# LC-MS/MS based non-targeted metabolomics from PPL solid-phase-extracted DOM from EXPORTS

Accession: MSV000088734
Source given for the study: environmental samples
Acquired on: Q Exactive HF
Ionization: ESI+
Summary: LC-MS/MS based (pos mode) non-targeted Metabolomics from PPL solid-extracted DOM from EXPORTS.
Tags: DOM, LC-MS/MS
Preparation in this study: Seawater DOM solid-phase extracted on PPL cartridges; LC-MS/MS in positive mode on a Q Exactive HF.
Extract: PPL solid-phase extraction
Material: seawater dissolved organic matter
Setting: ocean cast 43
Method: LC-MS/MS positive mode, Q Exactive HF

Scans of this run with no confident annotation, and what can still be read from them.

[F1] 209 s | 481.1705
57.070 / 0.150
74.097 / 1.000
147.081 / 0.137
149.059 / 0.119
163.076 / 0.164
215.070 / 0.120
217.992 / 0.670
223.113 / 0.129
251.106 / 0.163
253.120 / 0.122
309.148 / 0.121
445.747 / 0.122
Fragments with one fitting formula: 74.097 C4H12N+, 57.070 C4H9+.

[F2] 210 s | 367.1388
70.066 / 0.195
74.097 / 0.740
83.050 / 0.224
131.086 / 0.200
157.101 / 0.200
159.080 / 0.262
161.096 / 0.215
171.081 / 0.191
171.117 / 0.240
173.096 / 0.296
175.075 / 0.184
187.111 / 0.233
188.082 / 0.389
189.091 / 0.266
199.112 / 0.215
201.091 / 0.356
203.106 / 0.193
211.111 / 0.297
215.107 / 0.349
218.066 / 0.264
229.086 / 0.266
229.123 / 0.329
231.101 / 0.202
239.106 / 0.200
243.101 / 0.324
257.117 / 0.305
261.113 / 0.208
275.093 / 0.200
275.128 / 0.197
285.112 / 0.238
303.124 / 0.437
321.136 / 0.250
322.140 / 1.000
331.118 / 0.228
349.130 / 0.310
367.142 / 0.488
Mass differences fit H2O to 349.130, 2 H2O to 331.118, CH2O2 + H2O to 303.124. Fragments with one fitting formula: 173.096 C12H13O+, 171.081 C12H11O+, 161.096 C11H13O+, 157.101 C12H13+, 131.086 C10H11+, 83.050 C5H7O+, 74.097 C4H12N+, 70.066 C4H8N+. Commonly read as 70.066 (proline immonium), though other structures fit.

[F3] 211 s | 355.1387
57.071 / 0.120 <C4H9+>
73.047 / 0.289
74.097 / 1.000
89.060 / 0.131 <C4H9O2+>
91.058 / 0.537
95.050 / 0.122 <C6H7O+>
121.065 / 0.118 <C8H9O+>
133.102 / 0.185 <C10H13+>
135.081 / 0.139 <C9H11O+>
145.102 / 0.117 <C11H13+>
149.060 / 0.121 <C9H9O2+>
159.081 / 0.163 <C11H11O+>
159.117 / 0.132 <C12H15+>
161.097 / 0.127 <C11H13O+>
163.075 / 0.142 <C10H11O2+>
173.097 / 0.168 <C12H13O+>
175.075 / 0.137 <C11H11O2+>
185.096 / 0.151 <C13H13O+>
187.075 / 0.118 <C12H11O2+>
189.091 / 0.213 <C12H13O2+>
191.071 / 0.125 <C11H11O3+>
203.071 / 0.142 <C12H11O3+>
203.107 / 0.217 <C13H15O2+>
213.091 / 0.136 <C14H13O2+>
217.086 / 0.217 <C13H13O3+>
217.123 / 0.143 <C14H17O2+>
227.107 / 0.148 <C15H15O2+>
231.102 / 0.207 <C14H15O3+>
245.081 / 0.137 <C14H13O4+>
245.117 / 0.206 <C15H17O3+>
259.097 / 0.118 <C15H15O4+ (C2H8O4 lost)>
273.113 / 0.178 <C16H17O4+ (CH6O4 lost)>
285.010 / 0.333
291.124 / 0.292 <C16H19O5+ (CH2O2 + H2O lost)>
319.119 / 0.182 <C17H19O6+ (2 H2O lost)>
337.133 / 0.154
C17H23O8+; most likely C17H22O8 as [M+H]+. No structure assigned.

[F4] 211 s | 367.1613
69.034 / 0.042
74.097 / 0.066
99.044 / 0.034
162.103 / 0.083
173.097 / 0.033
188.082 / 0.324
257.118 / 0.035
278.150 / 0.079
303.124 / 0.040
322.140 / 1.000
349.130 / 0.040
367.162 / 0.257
Mass differences fit CH3NO to 322.140. Fragments with one fitting formula: 162.103 C9H12N3+, 74.097 C4H12N+. Candidate ion formulas, none certain: C16H23N4O6+ 0.35.

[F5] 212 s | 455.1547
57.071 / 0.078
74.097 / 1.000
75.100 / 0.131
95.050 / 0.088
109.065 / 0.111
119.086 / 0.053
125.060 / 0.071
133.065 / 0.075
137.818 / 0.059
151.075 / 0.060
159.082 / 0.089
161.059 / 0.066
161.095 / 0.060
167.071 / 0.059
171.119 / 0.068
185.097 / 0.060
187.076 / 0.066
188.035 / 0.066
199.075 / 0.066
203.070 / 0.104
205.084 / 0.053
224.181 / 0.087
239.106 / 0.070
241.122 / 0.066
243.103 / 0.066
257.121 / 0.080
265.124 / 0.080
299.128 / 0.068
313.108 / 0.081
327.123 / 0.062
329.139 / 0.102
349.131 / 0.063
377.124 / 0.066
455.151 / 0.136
Tentative composition C21H27O11+. Another ion of the same compound would help confirm this. Much of the strong signal is not assigned to this ion.

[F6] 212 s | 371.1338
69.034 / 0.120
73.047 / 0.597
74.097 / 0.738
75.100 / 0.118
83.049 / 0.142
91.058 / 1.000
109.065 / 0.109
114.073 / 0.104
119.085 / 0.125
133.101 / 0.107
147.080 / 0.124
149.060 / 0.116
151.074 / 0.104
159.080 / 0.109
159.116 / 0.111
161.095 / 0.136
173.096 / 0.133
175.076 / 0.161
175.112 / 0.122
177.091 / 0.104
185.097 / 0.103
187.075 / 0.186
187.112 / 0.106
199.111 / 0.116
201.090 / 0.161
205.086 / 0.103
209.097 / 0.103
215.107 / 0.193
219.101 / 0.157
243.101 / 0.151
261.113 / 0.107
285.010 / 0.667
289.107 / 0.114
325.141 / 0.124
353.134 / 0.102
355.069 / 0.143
C17H23O9+; most likely C17H22O9 as [M+H]+. No structure assigned.

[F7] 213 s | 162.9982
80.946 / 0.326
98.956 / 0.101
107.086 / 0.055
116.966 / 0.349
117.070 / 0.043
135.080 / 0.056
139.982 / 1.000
Likely inorganic or metal-containing ion. A better scan would help confirm this.

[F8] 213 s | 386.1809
57.070 / 0.079 <C4H9+>
74.097 / 1.000 <C4H12N+>
87.045 / 0.775 <C4H7O2+>
89.060 / 0.142 <C4H9O2+>
133.086 / 0.073 <C6H13O3+>
217.234 / 0.121
277.108 / 0.037
305.099 / 0.050
305.137 / 0.044
323.110 / 0.039
333.135 / 0.033
351.144 / 0.037
Tentative composition C18H28NO8+. A better scan would help confirm this.

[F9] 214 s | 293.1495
105.070 / 0.103 <C8H9+>
119.086 / 0.122 <C9H11+>
131.086 / 0.140 <C10H11+>
133.101 / 0.109 <C10H13+>
135.081 / 0.106 <C9H11O+>
145.101 / 0.146 <C11H13+>
147.080 / 0.105 <C10H11O+>
157.101 / 0.125 <C12H13+>
159.081 / 0.196 <C11H11O+>
159.117 / 0.174 <C12H15+>
173.096 / 0.195 <C12H13O+>
175.111 / 0.150 <C12H15O+>
177.092 / 0.127 <C11H13O2+>
185.096 / 0.107 <C13H13O+>
187.075 / 0.134 <C12H11O2+>
187.112 / 0.138 <C13H15O+>
201.090 / 0.230
201.128 / 0.135 <C14H17O+ (CH4N2O3 lost)>
202.123 / 0.220 <C13H16NO+ (C2H5NO3 lost)>
203.107 / 0.125 <C13H15O2+ (C2H6N2O2 lost)>
205.086 / 0.140 <C12H13O3+ (C3H8N2O lost)>
206.118 / 0.131 <C12H16NO2+ (C3H5NO2 lost)>
218.117 / 0.119 <C13H16NO2+ (C2H5NO2 lost)>
219.102 / 0.125 <C13H15O3+ (C2H6N2O lost)>
220.133 / 0.243 <C13H18NO2+ (C2H3NO2 lost)>
229.085 / 0.160
229.122 / 0.161
233.081 / 0.133 <C13H13O4+ (C2H8N2 lost)>
247.097 / 0.144 <C14H15O4+ (CH6N2 lost)>
247.140 / 0.153
248.128 / 0.217 <C14H18NO3+ (CH3NO lost)>
264.122 / 0.175
275.095 / 0.121
275.137 / 0.297
276.123 / 0.519
293.149 / 1.000 <precursor>
Tentative composition C15H21N2O4+.
Possible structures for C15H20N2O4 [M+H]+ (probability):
- Bripiodionen, CC(C)C1OC(=C2C(=O)C(CC(N)=O)N=C2O)C=CC1C (0.19)
- Epiderstatin, CC1CC(C)C(O)=NC1=CC(=O)CC1CC(=O)N=C(O)C1 (0.09)
- none of these (0.72)

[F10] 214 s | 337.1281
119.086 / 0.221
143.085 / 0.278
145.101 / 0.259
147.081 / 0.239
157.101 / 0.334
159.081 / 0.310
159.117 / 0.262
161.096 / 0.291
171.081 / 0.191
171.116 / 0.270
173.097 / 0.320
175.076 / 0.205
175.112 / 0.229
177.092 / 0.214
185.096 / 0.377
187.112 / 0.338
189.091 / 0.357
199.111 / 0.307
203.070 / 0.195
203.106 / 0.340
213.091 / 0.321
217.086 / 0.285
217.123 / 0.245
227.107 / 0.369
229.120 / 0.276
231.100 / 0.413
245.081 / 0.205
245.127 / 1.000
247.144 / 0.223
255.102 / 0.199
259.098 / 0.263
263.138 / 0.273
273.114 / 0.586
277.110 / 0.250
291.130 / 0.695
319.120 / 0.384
Mass differences fit CH2O2 + H2O to 273.114, C6H10O5 to 175.076, C6H8O6 to 161.096. Fragments with one fitting formula: 159.117 C12H15+, 157.101 C12H13+, 145.101 C11H13+, 143.085 C11H11+, 119.086 C9H11+.

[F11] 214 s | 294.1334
67.054 / 0.054 <C5H7+>
74.097 / 0.061 <C4H12N+>
83.050 / 0.054 <C5H7O+>
105.070 / 0.036
110.061 / 0.039
111.044 / 0.103 <C6H7O2+>
124.075 / 0.062
137.059 / 0.044 <C8H9O2+>
138.091 / 0.237 <C8H12NO+>
139.039 / 0.157 <C7H7O3+>
149.096 / 0.070 <C10H13O+>
150.091 / 0.907 <C9H12NO+>
159.117 / 0.056 <C12H15+>
174.091 / 0.054 <C11H12NO+>
176.106 / 0.037
177.092 / 0.057 <C11H13O2+>
188.107 / 0.066 <C12H14NO+>
202.086 / 0.044 <C12H12NO2+ (C3H8O3 lost)>
202.122 / 0.202
204.102 / 0.040 <C12H14NO2+ (C3H6O3 lost)>
204.138 / 0.036
220.098 / 0.066 <C12H14NO3+ (C3H6O2 lost)>
220.185 / 0.097
230.082 / 0.051 <C13H12NO3+ (C2H8O2 lost)>
230.117 / 0.216 <C14H16NO2+ (CH2O2 + H2O lost)>
234.114 / 0.057 <C13H16NO3+ (C2H4O2 lost)>
238.107 / 0.067 <C12H16NO4+ (C3H4O lost)>
248.097 / 0.053
248.128 / 0.197 <C14H18NO3+ (CH2O2 lost)>
258.082 / 0.049
258.112 / 0.637 <C15H16NO3+ (2 H2O lost)>
276.088 / 0.066
276.123 / 1.000 <C15H18NO4+ (H2O lost)>
276.157 / 0.070
277.126 / 0.059
294.134 / 0.345 <precursor>
C15H20NO5+; most likely C15H19NO5 as [M+H]+. No structure assigned.

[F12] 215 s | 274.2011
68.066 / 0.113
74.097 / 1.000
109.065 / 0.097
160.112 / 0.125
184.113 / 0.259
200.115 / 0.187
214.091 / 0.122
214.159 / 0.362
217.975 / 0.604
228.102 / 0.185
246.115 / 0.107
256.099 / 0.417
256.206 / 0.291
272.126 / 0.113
Fragments with one fitting formula: 74.097 C4H12N+.

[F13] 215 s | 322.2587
57.071 / 0.078 <C4H9+>
74.097 / 1.000
204.102 / 0.033
258.114 / 0.032
304.118 / 0.062
Tentative composition C16H36NO5+.

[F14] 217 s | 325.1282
59.050 / 0.228 <C3H7O+>
74.097 / 1.000
75.101 / 0.311
93.070 / 0.198 <C7H9+>
109.065 / 0.200 <C7H9O+>
131.086 / 0.248 <C10H11+>
145.101 / 0.203 <C11H13+>
147.080 / 0.231 <C10H11O+>
149.096 / 0.169 <C10H13O+>
157.101 / 0.155 <C12H13+>
159.081 / 0.227 <C11H11O+>
159.117 / 0.168 <C12H15+>
161.096 / 0.242 <C11H13O+>
163.075 / 0.208 <C10H11O2+>
171.117 / 0.164 <C13H15+>
173.096 / 0.467 <C12H13O+>
175.076 / 0.160 <C11H11O2+>
177.091 / 0.215 <C11H13O2+>
187.075 / 0.160 <C12H11O2+>
187.111 / 0.246
191.106 / 0.298
197.096 / 0.165 <C14H13O+>
201.091 / 0.313 <C13H13O2+>
205.086 / 0.234 <C12H13O3+>
215.107 / 0.315 <C14H15O2+>
217.086 / 0.183 <C13H13O3+>
217.122 / 0.177 <C14H17O2+>
218.746 / 0.244
219.101 / 0.310 <C13H15O3+>
233.116 / 0.275
243.101 / 0.205
261.111 / 0.460
265.113 / 0.164
279.126 / 0.218
289.108 / 0.194 <C16H17O5+ (2 H2O lost)>
307.120 / 0.233
C16H21O7+; most likely C16H20O7 as [M+H]+. No structure assigned.

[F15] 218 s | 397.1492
74.097 / 1.000
107.086 / 0.133 <C8H11+>
109.065 / 0.128 <C7H9O+>
131.085 / 0.128 <C10H11+>
145.101 / 0.135 <C11H13+>
147.080 / 0.131 <C10H11O+>
159.080 / 0.170
161.060 / 0.133 <C10H9O2+>
163.075 / 0.126 <C10H11O2+>
171.116 / 0.150 <C13H15+>
173.096 / 0.171 <C12H13O+>
175.075 / 0.207 <C11H11O2+>
185.096 / 0.140
187.074 / 0.134
189.090 / 0.161
201.091 / 0.167
203.107 / 0.151 <C13H15O2+>
205.086 / 0.123 <C12H13O3+>
213.091 / 0.155 <C14H13O2+>
215.106 / 0.182
217.085 / 0.183
217.122 / 0.152 <C14H17O2+>
218.797 / 0.223
227.106 / 0.176
229.123 / 0.139 <C15H17O2+>
231.101 / 0.149 <C14H15O3+>
245.115 / 0.134
269.117 / 0.231 <C17H17O3+>
273.112 / 0.162 <C16H17O4+>
287.128 / 0.198 <C17H19O4+>
297.112 / 0.127
315.123 / 0.224 <C18H19O5+ (CH6O4 lost)>
319.118 / 0.157 <C17H19O6+ (C2H6O3 lost)>
333.135 / 0.318 <C18H21O6+ (CH2O2 + H2O lost)>
361.129 / 0.158 <C19H21O7+ (2 H2O lost)>
379.142 / 0.177
C19H25O9+; most likely C19H24O9 as [M+H]+. No structure assigned.

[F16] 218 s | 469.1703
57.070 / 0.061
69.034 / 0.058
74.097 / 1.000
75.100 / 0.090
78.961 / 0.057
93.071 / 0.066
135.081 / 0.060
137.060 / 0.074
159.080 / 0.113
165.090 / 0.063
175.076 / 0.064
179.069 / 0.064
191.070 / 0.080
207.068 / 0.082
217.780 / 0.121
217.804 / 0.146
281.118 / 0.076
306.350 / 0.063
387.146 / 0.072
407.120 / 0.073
Fragments with one fitting formula: 135.081 C9H11O+, 74.097 C4H12N+, 57.070 C4H9+.
